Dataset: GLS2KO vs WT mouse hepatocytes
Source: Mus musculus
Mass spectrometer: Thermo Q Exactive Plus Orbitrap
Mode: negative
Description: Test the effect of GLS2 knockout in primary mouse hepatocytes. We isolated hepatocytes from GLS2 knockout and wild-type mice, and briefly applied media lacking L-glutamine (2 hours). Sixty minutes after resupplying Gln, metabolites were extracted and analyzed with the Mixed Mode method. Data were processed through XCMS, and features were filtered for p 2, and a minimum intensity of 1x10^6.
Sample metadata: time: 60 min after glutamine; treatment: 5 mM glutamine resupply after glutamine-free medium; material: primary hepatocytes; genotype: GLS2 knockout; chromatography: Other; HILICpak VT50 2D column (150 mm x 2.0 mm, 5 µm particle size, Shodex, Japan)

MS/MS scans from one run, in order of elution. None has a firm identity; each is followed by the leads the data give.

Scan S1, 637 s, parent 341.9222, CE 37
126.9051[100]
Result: Reads as inorganic or metal-containing ion.

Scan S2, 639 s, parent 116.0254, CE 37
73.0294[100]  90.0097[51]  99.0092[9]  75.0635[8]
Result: Composition C6H2N3-; not identified further. A better scan would help confirm this. Much of the strong signal is not assigned to this ion.

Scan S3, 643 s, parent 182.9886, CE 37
112.9858[100] [C2F3O2- loss of CHF3]  68.9958[75] [CF3-]
Result: Best ion formula, uncertain: C3HF6O2-.

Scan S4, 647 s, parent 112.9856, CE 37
68.9958[100] [CF3- loss of CO2]  70.9936[17]  84.9906[6] [CF3O- loss of CO]
Result: Composition C2F3O2-; not identified further. Possibly formed in the source.

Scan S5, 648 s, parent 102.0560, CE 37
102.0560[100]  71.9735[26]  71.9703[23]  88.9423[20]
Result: Composition C4H8NO2-; not identified further.

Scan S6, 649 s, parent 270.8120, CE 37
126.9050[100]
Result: Reads as inorganic or metal-containing ion.

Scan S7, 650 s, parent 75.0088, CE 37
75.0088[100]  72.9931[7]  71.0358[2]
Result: Likely formula C2H4O3 ([M-H]-, ion C2H3O3-).

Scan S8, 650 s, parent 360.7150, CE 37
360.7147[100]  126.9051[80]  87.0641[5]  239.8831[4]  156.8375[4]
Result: Reads as inorganic or metal-containing ion.

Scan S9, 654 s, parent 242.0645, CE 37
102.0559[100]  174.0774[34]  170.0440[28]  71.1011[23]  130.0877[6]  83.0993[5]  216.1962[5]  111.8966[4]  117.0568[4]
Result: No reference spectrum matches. Formula: undetermined.

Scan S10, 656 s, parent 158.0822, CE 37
72.0455[100] [C3H6NO- loss of C4H6O2]  158.0829[27] [C7H12NO3- precursor]  65.0143[15]  92.8712[14]  91.9796[13]
Result: Likely formula C7H13NO3 ([M-H]-, ion C7H12NO3-).

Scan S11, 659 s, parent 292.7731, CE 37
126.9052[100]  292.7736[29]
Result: Reads as inorganic or metal-containing ion.

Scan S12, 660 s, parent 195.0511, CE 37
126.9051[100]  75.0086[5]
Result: Composition C6H11O7-; not identified further. Much of the strong signal is not assigned to this ion. The spectrum may be mixed.

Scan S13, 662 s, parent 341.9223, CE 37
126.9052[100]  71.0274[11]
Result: Reads as inorganic or metal-containing ion.

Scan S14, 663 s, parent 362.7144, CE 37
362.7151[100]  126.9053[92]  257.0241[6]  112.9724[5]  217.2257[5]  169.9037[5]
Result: Reads as inorganic or metal-containing ion.

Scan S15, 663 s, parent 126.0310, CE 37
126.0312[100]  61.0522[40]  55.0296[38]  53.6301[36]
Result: Best ion formula, uncertain: C4H4N3O2-. This ion alone may not settle the call. The spectrum may be mixed.

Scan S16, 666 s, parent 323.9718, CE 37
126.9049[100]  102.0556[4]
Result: Reads as inorganic or metal-containing ion.

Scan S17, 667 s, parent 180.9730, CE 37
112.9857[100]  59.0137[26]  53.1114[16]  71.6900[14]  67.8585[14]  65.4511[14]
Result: Reads as salt cluster ion (C3HO4F3Na-).

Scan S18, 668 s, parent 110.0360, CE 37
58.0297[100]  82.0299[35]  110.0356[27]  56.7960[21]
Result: Likely formula C4H5N3O ([M-H]-, ion C4H4N3O-).

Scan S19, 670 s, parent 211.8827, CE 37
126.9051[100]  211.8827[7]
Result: Reads as inorganic or metal-containing ion.
